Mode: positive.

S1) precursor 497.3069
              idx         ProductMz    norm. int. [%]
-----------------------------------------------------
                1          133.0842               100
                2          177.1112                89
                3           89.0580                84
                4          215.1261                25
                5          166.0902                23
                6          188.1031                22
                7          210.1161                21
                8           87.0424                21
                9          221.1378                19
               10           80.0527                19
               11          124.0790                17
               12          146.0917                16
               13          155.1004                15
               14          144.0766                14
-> Small ions: 146.0917 C5H12N3O2+. Observed at 3.8 min.

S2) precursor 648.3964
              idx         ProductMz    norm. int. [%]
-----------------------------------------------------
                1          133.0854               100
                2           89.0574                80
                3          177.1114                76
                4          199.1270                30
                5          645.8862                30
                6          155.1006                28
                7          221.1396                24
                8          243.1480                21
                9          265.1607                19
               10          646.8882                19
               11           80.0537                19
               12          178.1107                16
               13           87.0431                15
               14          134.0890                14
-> Ion formula probably C32H58NO12+. A better scan would help confirm this. Observed at 3.7 min.

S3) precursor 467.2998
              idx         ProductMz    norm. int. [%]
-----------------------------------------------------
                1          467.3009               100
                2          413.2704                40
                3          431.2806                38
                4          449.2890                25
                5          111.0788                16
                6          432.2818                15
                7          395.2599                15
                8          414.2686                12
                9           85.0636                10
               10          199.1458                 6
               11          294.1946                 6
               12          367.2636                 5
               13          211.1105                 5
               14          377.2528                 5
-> Ion formula probably C26H43O7+. A better scan would help confirm this. Observed at 3.9 min.
Peak assignments: 85.0636: C5H9O+; 211.1105: C15H15O+; 367.2636: C25H35O2+; 377.2528: C19H37O7+ (loss of C7H6); 413.2704: C26H37O4+ (loss of 3 H2O); 431.2806: C26H39O5+ (loss of 2 H2O); 449.2890: C26H41O6+ (loss of H2O); 467.3009: C26H43O7+ (precursor)

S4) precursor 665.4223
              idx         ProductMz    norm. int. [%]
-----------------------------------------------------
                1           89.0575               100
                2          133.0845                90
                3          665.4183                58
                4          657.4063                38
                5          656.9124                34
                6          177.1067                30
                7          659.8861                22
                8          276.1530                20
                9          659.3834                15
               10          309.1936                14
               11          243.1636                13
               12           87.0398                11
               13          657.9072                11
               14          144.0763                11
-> Ion formula probably C32H66KO11+. A better scan would help confirm this. Much of the strong signal is not assigned to this ion. Observed at 3.7 min.

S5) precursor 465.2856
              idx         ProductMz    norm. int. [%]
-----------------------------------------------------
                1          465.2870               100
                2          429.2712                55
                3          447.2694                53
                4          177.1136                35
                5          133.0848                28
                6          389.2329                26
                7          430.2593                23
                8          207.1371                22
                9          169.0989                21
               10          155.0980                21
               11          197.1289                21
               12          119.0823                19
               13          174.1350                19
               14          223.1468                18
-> Ion formula probably C26H41O7+. A better scan would help confirm this. Observed at 3.8 min.

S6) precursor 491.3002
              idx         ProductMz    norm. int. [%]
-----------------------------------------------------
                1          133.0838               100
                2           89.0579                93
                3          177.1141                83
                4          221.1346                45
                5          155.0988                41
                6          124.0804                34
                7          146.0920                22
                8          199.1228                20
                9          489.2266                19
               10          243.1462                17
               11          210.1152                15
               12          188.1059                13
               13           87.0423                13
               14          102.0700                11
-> Ion formula probably C28H43O7+. This ion alone may not settle the call. Much of the strong signal is not assigned to this ion. Observed at 3.8 min.

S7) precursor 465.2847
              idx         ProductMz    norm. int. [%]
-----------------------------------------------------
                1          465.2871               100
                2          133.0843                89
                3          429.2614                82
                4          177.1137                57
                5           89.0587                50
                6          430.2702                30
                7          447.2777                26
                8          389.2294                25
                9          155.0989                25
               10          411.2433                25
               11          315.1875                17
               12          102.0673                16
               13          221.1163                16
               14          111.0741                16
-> Ion formula probably C26H41O7+. Observed at 3.7 min.

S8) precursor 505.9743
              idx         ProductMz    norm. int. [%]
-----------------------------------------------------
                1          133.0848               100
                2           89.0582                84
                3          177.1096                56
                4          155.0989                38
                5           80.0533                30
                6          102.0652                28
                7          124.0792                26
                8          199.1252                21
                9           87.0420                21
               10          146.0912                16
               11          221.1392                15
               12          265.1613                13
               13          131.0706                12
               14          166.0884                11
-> Small ions: 146.0912 C5H12N3O2+, 131.0706 C6H11O3+, 102.0652 C3H8N3O+. Observed at 3.8 min.

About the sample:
Organism or sample type: Homo sapiens
Mass spectrometer: maXis impact HD
Sample: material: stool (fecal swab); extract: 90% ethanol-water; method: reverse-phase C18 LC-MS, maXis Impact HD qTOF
Title: American Gut Phase 1 - Metabolomics
Repository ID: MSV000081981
